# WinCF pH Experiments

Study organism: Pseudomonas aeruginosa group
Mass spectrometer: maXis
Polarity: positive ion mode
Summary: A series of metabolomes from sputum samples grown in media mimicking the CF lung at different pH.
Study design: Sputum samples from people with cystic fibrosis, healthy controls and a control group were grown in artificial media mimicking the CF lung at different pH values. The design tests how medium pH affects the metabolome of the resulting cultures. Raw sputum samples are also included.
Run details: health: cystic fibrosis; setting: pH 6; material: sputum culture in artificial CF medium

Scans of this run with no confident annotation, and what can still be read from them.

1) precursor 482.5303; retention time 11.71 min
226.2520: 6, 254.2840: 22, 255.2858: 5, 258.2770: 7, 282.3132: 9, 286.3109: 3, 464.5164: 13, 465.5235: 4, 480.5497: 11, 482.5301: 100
Ion formula probably C32H68NO+. This spectrum alone may not be enough to confirm it.
Peaks: m/z 226.2520 C15H32N+; m/z 254.2840 C17H36N+; m/z 286.3109 C18H40NO+; m/z 464.5164 C32H66N+ loss of H2O; m/z 482.5301 C32H68NO+ (precursor)
Ranked candidates for C32H67NO [M+H]+: N-hexadecylhexadecan-1-amine oxide, CCCCCCCCCCCCCCCC[NH+]([O-])CCCCCCCCCCCCCCCC, p=0.14; none of these, p=0.86

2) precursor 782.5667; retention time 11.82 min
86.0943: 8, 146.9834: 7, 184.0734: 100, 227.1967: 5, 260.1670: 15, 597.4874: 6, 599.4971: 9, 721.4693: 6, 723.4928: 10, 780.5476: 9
Likely the lipid PC 36:4 (C44H80NO8P, [M+H]+).
Peaks: m/z 146.9834 C4H4O4P+; m/z 723.4928 C41H72O8P+ loss of C3H9N

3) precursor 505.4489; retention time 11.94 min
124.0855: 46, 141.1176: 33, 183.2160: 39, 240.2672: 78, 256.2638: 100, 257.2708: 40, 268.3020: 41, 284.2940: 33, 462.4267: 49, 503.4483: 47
Formula candidates: C30H57N4O2+ (score 0.09, explains 52%).

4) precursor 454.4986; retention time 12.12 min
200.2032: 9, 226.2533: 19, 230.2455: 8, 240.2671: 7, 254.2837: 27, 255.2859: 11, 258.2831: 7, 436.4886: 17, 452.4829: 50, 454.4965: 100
Ion formula probably C30H64NO+.

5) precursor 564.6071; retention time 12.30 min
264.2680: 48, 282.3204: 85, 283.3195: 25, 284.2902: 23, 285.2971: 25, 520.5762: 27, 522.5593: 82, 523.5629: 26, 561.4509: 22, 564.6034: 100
Ion formula probably C38H78NO+. Much of the strong signal is not assigned to this ion.

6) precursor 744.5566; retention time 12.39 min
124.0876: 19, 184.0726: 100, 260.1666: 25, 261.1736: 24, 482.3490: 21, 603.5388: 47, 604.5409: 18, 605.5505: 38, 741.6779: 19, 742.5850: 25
Ion formula probably C41H79NO8P+.

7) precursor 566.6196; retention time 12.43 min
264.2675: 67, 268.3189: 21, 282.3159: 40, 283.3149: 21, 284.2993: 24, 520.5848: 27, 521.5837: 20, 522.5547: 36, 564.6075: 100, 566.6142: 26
Formula candidates: C38H80NO+ (score 0.17, explains 33%).

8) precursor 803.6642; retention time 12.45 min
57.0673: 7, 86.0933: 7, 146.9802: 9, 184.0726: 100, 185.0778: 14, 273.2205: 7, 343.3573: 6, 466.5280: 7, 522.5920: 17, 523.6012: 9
Ion formula probably C45H92N2O7P+.
Peaks: m/z 273.2205 C19H29O+; m/z 343.3573 C22H47O2+

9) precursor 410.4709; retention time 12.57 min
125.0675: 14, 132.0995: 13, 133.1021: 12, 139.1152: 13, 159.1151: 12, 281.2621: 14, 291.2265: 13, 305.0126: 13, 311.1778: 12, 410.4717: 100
Ion formula probably C28H60N+. This scan alone may not settle the call. Much of the strong signal is not assigned to this ion.

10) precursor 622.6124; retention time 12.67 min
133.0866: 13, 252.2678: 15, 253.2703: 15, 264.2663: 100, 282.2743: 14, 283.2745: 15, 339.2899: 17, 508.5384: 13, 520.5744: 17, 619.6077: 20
Ion formula probably C40H80NO3+.

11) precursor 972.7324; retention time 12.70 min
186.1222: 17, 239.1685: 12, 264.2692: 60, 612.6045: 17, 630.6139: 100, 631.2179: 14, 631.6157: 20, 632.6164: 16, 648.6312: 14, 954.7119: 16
Likely the lipid Hex2Cer 42:2;O2 (C54H101NO13, [M+H]+).
Peaks: m/z 264.2692 C18H34N+; m/z 630.6139 C42H80NO2+; m/z 648.6312 C42H82NO3+

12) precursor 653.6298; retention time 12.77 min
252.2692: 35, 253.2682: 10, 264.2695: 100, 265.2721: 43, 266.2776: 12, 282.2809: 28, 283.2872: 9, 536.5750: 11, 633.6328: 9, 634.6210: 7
Tentatively the lipid Cer 41:1;O3 (C41H81NO4, [M+H]+). What was isolated is the M+1 isotope of that ion.

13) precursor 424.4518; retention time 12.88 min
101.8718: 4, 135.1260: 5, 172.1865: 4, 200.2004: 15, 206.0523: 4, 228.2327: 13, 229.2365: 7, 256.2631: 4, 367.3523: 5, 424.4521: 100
Ion formula probably C28H58NO+.

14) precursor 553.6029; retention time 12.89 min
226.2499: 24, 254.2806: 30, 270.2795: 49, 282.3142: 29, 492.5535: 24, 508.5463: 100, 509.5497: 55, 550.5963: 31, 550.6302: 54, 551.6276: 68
Mass differences fit C2H7N to 508.5463.

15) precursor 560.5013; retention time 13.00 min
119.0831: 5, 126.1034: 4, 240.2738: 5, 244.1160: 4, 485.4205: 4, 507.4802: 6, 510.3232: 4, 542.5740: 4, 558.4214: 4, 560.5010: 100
Composition C34H67NNaO3+; not identified further. Another ion of the same compound would help confirm this.
